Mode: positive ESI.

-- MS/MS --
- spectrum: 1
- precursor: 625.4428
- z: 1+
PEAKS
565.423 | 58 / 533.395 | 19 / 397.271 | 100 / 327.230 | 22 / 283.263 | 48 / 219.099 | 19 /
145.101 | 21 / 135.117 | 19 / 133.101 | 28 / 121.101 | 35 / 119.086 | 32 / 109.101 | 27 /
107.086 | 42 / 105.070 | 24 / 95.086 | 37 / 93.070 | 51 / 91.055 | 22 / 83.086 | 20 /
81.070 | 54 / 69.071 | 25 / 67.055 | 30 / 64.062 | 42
Low-mass fragments fit 135.117 C10H15+, 133.101 C10H13+, 119.086 C9H11+, 109.101 C8H13+, 107.086 C8H11+, 105.070 C8H9+, 95.086 C7H11+, 93.070 C7H9+, 91.055 C7H7+, 83.086 C6H11+, 81.070 C6H9+, 69.071 C5H9+, 67.055 C5H7+. Possible markers: 91.055 (benzyl or tropylium). No confident formula. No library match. tR 7.8 min.

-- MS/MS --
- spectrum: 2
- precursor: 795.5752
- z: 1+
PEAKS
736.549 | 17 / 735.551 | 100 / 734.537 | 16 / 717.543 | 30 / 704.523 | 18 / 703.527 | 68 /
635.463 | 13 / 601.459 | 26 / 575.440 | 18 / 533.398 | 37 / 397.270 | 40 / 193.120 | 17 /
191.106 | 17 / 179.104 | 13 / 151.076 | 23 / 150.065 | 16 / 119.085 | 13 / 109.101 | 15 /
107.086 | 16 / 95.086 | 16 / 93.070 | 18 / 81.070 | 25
Low-mass fragments fit 119.085 C9H11+, 109.101 C8H13+, 107.086 C8H11+, 95.086 C7H11+, 93.070 C7H9+, 81.070 C6H9+. No confident formula. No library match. tR 7.8 min.

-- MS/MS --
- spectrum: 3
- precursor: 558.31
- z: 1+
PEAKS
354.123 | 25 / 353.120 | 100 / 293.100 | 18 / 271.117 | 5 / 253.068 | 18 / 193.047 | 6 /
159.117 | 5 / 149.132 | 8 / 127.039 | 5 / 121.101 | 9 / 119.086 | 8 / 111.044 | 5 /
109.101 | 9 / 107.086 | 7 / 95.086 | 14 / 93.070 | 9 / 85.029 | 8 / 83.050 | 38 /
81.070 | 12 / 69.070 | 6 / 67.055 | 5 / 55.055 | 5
Tentative composition C30H46NaO8+. The selected precursor is its M+1 isotope peak. tR 7.8 min.

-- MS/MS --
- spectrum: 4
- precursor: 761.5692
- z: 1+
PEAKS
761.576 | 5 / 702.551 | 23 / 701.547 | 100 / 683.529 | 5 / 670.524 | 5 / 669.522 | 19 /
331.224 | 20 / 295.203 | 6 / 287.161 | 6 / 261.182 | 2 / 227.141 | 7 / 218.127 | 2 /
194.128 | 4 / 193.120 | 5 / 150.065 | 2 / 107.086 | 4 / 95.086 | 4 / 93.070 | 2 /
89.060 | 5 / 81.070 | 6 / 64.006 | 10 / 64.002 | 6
Low-mass fragments fit 89.060 C4H9O2+, 81.070 C6H9+. No confident formula. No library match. tR 8.7 min.

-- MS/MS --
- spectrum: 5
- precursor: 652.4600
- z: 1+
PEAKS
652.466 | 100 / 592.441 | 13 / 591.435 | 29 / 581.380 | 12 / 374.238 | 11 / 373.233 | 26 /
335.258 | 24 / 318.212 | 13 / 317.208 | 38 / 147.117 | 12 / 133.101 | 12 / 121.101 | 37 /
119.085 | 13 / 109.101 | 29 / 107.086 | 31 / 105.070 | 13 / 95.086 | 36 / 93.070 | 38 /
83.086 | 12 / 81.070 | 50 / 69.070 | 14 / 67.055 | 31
Low-mass fragments fit 147.117 C11H15+, 133.101 C10H13+, 119.085 C9H11+, 109.101 C8H13+, 107.086 C8H11+, 105.070 C8H9+, 95.086 C7H11+, 93.070 C7H9+, 83.086 C6H11+, 81.070 C6H9+, 69.070 C5H9+, 67.055 C5H7+. No confident formula. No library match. tR 8.4 min.

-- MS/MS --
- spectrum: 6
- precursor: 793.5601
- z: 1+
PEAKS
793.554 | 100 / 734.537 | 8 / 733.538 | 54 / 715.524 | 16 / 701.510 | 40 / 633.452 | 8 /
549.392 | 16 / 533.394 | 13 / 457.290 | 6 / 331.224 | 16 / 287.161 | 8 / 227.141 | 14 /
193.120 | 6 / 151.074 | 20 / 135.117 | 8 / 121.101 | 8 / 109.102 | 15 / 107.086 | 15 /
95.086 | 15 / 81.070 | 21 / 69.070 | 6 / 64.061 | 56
Low-mass fragments fit 135.117 C10H15+, 109.102 C8H13+, 107.086 C8H11+, 95.086 C7H11+, 81.070 C6H9+, 69.070 C5H9+. No confident formula. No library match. tR 7.9 min.

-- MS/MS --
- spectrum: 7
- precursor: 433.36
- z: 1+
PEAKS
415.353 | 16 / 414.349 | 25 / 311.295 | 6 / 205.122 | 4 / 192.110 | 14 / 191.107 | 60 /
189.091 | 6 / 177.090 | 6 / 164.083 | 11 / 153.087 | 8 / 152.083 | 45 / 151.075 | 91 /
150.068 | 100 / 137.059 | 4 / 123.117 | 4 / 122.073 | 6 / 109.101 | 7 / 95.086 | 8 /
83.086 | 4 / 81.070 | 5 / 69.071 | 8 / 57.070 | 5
Low-mass fragments fit 109.101 C8H13+, 95.086 C7H11+, 69.071 C5H9+, 57.070 C4H9+. No confident formula. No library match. tR 8.4 min.

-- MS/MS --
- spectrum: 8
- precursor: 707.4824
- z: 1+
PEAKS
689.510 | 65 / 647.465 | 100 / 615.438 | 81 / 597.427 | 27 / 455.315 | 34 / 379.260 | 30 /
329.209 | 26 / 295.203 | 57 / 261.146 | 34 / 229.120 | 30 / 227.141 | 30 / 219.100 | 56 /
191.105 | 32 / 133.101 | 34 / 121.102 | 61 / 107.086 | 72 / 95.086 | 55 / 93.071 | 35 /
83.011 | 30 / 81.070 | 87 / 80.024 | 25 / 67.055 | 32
Low-mass fragments fit 133.101 C10H13+, 107.086 C8H11+, 95.086 C7H11+, 93.071 C7H9+, 81.070 C6H9+, 67.055 C5H7+. No confident formula. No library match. tR 7.8 min.

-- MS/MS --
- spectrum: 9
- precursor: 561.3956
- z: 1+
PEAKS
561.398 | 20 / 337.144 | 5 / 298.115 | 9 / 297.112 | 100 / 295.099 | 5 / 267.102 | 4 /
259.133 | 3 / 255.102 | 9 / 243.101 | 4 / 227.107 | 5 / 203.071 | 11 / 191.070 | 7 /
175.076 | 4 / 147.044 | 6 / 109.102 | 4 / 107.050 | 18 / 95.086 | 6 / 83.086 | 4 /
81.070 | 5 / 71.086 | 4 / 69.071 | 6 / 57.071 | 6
Low-mass fragments fit 107.050 C7H7O+, 95.086 C7H11+. No confident formula. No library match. tR 7.9 min.

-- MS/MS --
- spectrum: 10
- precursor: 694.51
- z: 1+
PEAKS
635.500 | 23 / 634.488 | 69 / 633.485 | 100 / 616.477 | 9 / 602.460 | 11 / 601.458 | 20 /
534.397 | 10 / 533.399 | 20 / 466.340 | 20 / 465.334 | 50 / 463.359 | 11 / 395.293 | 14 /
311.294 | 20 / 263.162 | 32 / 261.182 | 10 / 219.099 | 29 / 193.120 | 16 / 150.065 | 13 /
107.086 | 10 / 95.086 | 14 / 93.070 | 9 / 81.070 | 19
Likely formula C42H70O6 ([M+Na]+, ion C42H70NaO6+). Likely class: Prenol lipids. The selected precursor is its M+1 isotope peak. tR 8.3 min.

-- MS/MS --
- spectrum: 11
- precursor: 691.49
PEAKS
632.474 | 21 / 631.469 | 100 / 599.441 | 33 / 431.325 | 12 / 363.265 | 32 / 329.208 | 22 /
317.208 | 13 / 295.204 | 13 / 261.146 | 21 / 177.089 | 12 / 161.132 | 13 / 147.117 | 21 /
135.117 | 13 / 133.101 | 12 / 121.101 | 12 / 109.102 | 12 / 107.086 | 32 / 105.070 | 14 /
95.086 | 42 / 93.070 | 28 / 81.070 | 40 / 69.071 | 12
Low-mass fragments fit 161.132 C12H17+, 147.117 C11H15+, 135.117 C10H15+, 133.101 C10H13+, 109.102 C8H13+, 107.086 C8H11+, 105.070 C8H9+, 95.086 C7H11+, 93.070 C7H9+, 81.070 C6H9+. No confident formula. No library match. tR 8.5 min.

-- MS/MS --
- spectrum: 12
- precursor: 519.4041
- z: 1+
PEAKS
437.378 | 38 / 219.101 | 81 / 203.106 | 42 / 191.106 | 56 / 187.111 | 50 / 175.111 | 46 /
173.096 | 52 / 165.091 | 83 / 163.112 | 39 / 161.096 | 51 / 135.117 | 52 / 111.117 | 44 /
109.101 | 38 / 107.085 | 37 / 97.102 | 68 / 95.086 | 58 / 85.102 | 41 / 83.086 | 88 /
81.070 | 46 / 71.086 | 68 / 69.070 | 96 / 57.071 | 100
Low-mass fragments fit 163.112 C11H15O+, 161.096 C11H13O+, 135.117 C10H15+, 111.117 C8H15+, 109.101 C8H13+, 107.085 C8H11+, 97.102 C7H13+, 95.086 C7H11+, 85.102 C6H13+, 83.086 C6H11+, 81.070 C6H9+, 71.086 C5H11+, 69.070 C5H9+, 57.071 C4H9+. No confident formula. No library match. tR 8.7 min.

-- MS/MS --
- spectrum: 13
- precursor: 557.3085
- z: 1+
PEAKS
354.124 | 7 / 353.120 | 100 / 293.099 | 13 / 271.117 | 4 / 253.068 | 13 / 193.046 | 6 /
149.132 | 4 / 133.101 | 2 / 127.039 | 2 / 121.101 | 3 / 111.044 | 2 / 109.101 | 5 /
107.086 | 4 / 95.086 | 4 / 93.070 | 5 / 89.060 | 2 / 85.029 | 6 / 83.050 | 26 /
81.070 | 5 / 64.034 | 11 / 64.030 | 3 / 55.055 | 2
Low-mass fragments fit 85.029 C4H5O2+, 83.050 C5H7O+. No confident formula. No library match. tR 7.7 min.

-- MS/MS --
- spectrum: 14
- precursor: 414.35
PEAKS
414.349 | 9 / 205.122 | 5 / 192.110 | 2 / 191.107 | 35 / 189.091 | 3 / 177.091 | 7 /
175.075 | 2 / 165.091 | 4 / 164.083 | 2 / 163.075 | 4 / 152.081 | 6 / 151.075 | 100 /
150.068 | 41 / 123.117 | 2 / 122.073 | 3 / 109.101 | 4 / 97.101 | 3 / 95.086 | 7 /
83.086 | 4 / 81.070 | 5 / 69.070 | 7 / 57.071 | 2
Low-mass fragments fit 95.086 C7H11+, 81.070 C6H9+, 69.070 C5H9+. No confident formula. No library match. tR 7.9 min.

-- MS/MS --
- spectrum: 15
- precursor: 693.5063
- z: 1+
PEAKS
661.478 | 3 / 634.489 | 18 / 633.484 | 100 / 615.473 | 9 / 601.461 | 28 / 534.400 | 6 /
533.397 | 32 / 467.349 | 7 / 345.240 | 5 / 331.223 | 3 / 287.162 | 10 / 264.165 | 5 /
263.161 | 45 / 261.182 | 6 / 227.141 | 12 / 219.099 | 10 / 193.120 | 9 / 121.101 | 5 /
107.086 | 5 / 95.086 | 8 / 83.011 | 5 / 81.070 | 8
Low-mass fragments fit 107.086 C8H11+, 95.086 C7H11+, 81.070 C6H9+. No confident formula. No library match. tR 8.3 min.

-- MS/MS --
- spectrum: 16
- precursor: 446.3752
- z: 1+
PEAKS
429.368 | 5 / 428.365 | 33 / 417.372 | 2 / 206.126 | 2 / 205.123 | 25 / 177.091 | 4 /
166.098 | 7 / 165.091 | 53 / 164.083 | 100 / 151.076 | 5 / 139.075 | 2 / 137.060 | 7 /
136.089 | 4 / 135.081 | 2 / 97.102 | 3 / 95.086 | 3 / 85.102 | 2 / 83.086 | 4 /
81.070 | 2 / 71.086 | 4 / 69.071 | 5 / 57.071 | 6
Low-mass fragments fit 166.098 C8H12N3O+, 137.060 C8H9O2+. No confident formula. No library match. tR 8.6 min.

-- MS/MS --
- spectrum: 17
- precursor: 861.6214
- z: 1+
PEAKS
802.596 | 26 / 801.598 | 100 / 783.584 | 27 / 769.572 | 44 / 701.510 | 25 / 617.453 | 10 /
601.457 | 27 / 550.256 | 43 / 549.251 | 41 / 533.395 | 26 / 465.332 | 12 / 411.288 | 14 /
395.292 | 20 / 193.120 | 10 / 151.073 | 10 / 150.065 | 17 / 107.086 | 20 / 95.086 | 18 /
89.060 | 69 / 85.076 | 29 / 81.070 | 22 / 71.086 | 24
Low-mass fragments fit 107.086 C8H11+, 95.086 C7H11+, 89.060 C4H9O2+, 85.076 C4H9N2+, 81.070 C6H9+, 71.086 C5H11+. Possible markers: 89.060 (polyethylene glycol unit). No confident formula. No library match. tR 8.5 min.

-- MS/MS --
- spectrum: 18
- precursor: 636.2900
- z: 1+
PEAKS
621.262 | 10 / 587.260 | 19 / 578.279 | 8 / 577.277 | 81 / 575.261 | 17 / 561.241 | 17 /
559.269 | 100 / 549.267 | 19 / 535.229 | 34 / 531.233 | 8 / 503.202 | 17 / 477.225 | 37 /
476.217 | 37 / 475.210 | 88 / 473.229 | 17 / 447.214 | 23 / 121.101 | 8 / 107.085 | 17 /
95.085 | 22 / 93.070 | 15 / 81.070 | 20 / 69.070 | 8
Low-mass fragments fit 107.085 C8H11+, 95.085 C7H11+, 93.070 C7H9+, 81.070 C6H9+, 69.070 C5H9+. No confident formula. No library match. tR 8.2 min.

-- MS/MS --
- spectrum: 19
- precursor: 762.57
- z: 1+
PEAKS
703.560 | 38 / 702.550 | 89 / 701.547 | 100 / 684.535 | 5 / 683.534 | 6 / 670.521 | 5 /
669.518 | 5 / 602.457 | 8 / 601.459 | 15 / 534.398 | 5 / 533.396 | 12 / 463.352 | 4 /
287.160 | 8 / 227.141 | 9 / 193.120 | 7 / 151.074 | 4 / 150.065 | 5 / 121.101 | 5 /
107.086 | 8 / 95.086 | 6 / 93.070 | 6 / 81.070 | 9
Low-mass fragments fit 107.086 C8H11+, 95.086 C7H11+, 93.070 C7H9+, 81.070 C6H9+. No confident formula. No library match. tR 8.7 min.

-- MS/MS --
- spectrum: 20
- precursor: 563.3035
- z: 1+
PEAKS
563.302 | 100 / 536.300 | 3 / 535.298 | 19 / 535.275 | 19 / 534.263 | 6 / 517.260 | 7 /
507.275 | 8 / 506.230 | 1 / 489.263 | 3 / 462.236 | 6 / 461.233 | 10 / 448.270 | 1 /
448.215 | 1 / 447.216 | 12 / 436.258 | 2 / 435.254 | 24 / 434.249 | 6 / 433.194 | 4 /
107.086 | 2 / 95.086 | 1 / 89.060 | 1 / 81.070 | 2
Low-mass fragments fit 107.086 C8H11+, 89.060 C4H9O2+, 81.070 C6H9+. No confident formula. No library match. tR 8.5 min.

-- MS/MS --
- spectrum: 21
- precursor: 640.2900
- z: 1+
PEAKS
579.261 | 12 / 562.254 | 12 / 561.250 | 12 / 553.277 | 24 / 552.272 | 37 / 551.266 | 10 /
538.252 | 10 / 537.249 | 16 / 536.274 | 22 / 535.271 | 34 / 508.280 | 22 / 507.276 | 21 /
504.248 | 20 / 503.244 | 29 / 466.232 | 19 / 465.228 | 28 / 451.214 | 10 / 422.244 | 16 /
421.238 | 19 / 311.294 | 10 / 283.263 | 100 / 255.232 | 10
No confident formula. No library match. tR 7.8 min.

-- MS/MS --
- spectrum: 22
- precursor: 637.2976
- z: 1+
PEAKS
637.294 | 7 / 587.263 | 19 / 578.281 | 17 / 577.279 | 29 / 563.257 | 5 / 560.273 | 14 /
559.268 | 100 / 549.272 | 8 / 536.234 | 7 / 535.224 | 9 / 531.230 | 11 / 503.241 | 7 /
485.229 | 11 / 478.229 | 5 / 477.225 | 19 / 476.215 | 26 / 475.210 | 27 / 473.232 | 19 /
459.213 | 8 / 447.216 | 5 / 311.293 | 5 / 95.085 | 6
Low-mass fragments fit 95.085 C7H11+. No confident formula. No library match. tR 8.2 min.

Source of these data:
Organism: Euphorbiaceae
Instrument: Q-Exactive Plus
Preparation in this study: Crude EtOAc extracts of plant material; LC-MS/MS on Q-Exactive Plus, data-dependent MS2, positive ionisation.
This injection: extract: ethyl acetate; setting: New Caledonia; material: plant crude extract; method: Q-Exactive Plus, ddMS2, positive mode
Project: New Caledonian Euphorbiaceae part2
